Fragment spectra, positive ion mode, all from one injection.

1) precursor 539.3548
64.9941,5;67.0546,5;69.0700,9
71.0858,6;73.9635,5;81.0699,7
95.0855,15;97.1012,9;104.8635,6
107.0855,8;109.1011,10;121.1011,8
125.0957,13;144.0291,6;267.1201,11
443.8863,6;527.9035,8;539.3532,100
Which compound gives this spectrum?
Tentative composition C28H52NaO8+. RT = 7.6 min.
Annotated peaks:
m/z 67.0546 C5H7+
m/z 69.0700 C5H9+
m/z 71.0858 C5H11+
m/z 81.0699 C6H9+
m/z 95.0855 C7H11+
m/z 97.1012 C7H13+
m/z 107.0855 C8H11+
m/z 109.1011 C8H13+
m/z 121.1011 C9H13+
m/z 125.0957 C8H13O+
m/z 267.1201 C12H20NaO5+
m/z 539.3532 precursor

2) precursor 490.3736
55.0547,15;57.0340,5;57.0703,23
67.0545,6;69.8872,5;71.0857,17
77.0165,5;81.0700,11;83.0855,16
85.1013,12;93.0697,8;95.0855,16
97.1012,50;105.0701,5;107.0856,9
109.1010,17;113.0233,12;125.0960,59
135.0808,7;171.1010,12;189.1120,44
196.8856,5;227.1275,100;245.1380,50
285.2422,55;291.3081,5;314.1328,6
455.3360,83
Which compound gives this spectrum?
Tentative composition C26H52NO7+. RT = 7.9 min.
Annotated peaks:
m/z 55.0547 C4H7+
m/z 57.0340 C3H5O+
m/z 57.0703 C4H9+
m/z 67.0545 C5H7+
m/z 71.0857 C5H11+
m/z 81.0700 C6H9+
m/z 83.0855 C6H11+
m/z 85.1013 C6H13+
m/z 93.0697 C7H9+
m/z 95.0855 C7H11+
m/z 97.1012 C7H13+
m/z 105.0701 C8H9+
m/z 107.0856 C8H11+
m/z 109.1010 C8H13+
m/z 113.0233 C5H5O3+
m/z 125.0960 C8H13O+
m/z 135.0808 C9H11O+
m/z 171.1010 C9H15O3+
m/z 189.1120 C9H17O4+
m/z 227.1275 C12H19O4+
m/z 245.1380 C12H21O5+
m/z 285.2422 C17H33O3+
m/z 455.3360 C26H47O6+ loss of H2O + NH3

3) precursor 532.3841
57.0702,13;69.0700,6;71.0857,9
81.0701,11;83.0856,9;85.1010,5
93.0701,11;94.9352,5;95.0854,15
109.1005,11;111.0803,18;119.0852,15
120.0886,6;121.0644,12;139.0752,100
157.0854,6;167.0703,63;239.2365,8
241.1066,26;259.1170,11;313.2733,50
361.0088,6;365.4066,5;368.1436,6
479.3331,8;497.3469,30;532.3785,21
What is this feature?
Tentative composition C28H54NO8+. RT = 8.0 min.
Annotated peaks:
m/z 57.0702 C4H9+
m/z 69.0700 C5H9+
m/z 71.0857 C5H11+
m/z 81.0701 C6H9+
m/z 83.0856 C6H11+
m/z 85.1010 C6H13+
m/z 93.0701 C7H9+
m/z 95.0854 C7H11+
m/z 109.1005 C8H13+
m/z 111.0803 C7H11O+
m/z 119.0852 C9H11+
m/z 121.0644 C8H9O+
m/z 139.0752 C8H11O2+
m/z 157.0854 C8H13O3+
m/z 167.0703 C9H11O3+
m/z 239.2365 C16H31O+
m/z 241.1066 C12H17O5+
m/z 259.1170 C12H19O6+
m/z 313.2733 C19H37O3+
m/z 497.3469 C28H49O7+ loss of H2O + NH3
m/z 532.3785 precursor

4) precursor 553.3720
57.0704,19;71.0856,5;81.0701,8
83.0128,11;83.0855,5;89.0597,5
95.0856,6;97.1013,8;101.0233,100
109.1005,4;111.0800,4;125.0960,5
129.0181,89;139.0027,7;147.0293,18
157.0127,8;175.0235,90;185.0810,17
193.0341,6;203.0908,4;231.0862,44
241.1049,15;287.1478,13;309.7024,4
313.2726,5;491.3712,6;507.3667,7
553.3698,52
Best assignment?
Low-mass fragments fit 129.0181 C5H5O4+, 101.0233 C4H5O3+, 97.1013 C7H13+, 95.0856 C7H11+, 83.0855 C6H11+, 83.0128 C4H3O2+, 81.0701 C6H9+, 57.0704 C4H9+. RT = 8.1 min

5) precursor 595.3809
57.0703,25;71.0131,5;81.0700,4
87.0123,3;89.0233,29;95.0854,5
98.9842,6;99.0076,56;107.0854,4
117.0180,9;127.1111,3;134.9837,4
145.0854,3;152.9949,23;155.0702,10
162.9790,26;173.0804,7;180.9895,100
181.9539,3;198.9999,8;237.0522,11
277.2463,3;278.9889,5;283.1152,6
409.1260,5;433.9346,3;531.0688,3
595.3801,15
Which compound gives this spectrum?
Low-mass fragments fit 155.0702 C8H11O3+, 117.0180 C4H5O4+, 99.0076 C4H3O3+, 95.0854 C7H11+, 89.0233 C3H5O3+, 57.0703 C4H9+. Tentative formulas, best first: C31H56NaO9+, score 0.21. RT = 8.1 min

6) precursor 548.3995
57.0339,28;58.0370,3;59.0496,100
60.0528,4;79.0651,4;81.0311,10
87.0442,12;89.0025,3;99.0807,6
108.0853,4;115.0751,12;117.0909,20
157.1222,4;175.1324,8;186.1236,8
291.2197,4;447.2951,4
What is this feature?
Low-mass fragments fit 117.0909 C6H13O2+, 115.0751 C6H11O2+, 99.0807 C6H11O+, 87.0442 C4H7O2+, 59.0496 C3H7O+, 57.0339 C3H5O+. RT = 9.6 min

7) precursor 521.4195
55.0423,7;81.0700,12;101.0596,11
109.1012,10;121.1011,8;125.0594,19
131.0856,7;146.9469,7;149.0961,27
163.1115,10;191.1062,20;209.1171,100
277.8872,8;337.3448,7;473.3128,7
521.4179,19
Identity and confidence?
Tentative composition C32H57O5+. RT = 9.6 min.
Annotated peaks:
m/z 81.0700 C6H9+
m/z 101.0596 C5H9O2+
m/z 109.1012 C8H13+
m/z 121.1011 C9H13+
m/z 125.0594 C7H9O2+
m/z 131.0856 C10H11+
m/z 149.0961 C10H13O+
m/z 163.1115 C11H15O+
m/z 191.1062 C12H15O2+
m/z 209.1171 C12H17O3+
m/z 521.4179 precursor

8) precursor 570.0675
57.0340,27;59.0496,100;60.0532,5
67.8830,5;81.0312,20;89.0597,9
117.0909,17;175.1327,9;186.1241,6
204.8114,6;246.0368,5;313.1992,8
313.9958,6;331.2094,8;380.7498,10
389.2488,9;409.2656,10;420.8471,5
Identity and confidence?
Low-mass fragments fit 117.0909 C6H13O2+, 89.0597 C4H9O2+, 59.0496 C3H7O+, 57.0340 C3H5O+. RT = 9.8 min

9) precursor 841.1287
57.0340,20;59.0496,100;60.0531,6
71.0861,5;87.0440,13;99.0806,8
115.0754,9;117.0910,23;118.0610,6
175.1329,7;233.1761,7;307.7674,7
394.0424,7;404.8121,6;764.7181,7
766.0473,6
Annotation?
Low-mass fragments fit 117.0910 C6H13O2+, 115.0754 C6H11O2+, 99.0806 C6H11O+, 87.0440 C4H7O2+, 59.0496 C3H7O+, 57.0340 C3H5O+. RT = 9.8 min

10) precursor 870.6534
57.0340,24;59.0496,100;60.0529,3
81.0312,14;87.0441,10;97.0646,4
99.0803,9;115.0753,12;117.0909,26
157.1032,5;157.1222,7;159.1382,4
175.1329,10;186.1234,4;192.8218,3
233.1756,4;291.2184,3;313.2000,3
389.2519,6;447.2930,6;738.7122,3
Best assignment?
Low-mass fragments fit 157.1222 C9H17O2+, 117.0909 C6H13O2+, 115.0753 C6H11O2+, 99.0803 C6H11O+, 87.0441 C4H7O2+, 59.0496 C3H7O+, 57.0340 C3H5O+. RT = 10.0 min

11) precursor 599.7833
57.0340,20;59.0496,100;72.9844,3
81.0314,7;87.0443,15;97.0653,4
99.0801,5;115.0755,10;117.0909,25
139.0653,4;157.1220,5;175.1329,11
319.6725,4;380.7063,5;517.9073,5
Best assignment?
Low-mass fragments fit 117.0909 C6H13O2+, 115.0755 C6H11O2+, 99.0801 C6H11O+, 87.0443 C4H7O2+, 59.0496 C3H7O+. RT = 10.2 min

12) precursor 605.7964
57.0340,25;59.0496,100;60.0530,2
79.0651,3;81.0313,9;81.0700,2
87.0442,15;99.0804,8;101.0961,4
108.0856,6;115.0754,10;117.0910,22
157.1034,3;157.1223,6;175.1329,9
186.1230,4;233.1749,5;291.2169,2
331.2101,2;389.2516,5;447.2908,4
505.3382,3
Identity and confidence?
Low-mass fragments fit 157.1223 C9H17O2+, 117.0910 C6H13O2+, 115.0754 C6H11O2+, 99.0804 C6H11O+, 87.0442 C4H7O2+, 59.0496 C3H7O+, 57.0340 C3H5O+. RT = 10.2 min

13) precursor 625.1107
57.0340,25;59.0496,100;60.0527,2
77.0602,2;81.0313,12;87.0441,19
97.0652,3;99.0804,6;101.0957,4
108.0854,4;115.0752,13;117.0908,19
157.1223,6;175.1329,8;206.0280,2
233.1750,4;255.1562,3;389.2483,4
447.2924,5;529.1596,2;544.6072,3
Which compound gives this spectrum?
Low-mass fragments fit 157.1223 C9H17O2+, 117.0908 C6H13O2+, 115.0752 C6H11O2+, 99.0804 C6H11O+, 87.0441 C4H7O2+, 59.0496 C3H7O+. RT = 10.4 min

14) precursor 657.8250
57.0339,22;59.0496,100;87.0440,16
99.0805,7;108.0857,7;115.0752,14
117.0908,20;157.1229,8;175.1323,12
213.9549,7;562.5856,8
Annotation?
Low-mass fragments fit 117.0908 C6H13O2+, 115.0752 C6H11O2+, 99.0805 C6H11O+, 87.0440 C4H7O2+, 59.0496 C3H7O+, 57.0339 C3H5O+. RT = 11.1 min

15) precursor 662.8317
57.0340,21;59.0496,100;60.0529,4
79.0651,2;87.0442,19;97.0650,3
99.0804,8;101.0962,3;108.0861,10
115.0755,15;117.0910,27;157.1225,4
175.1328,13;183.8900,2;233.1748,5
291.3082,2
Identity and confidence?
Low-mass fragments fit 117.0910 C6H13O2+, 115.0755 C6H11O2+, 99.0804 C6H11O+, 87.0442 C4H7O2+, 59.0496 C3H7O+. RT = 11.2 min

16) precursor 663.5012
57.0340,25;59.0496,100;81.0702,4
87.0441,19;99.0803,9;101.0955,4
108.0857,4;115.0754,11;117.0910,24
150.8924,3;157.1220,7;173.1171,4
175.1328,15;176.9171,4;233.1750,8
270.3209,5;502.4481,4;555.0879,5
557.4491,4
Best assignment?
Low-mass fragments fit 157.1220 C9H17O2+, 117.0910 C6H13O2+, 115.0754 C6H11O2+, 99.0803 C6H11O+, 87.0441 C4H7O2+, 59.0496 C3H7O+. RT = 11.3 min

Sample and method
Source given for the study: environmental samples
Instrument: Q Exactive
Preparation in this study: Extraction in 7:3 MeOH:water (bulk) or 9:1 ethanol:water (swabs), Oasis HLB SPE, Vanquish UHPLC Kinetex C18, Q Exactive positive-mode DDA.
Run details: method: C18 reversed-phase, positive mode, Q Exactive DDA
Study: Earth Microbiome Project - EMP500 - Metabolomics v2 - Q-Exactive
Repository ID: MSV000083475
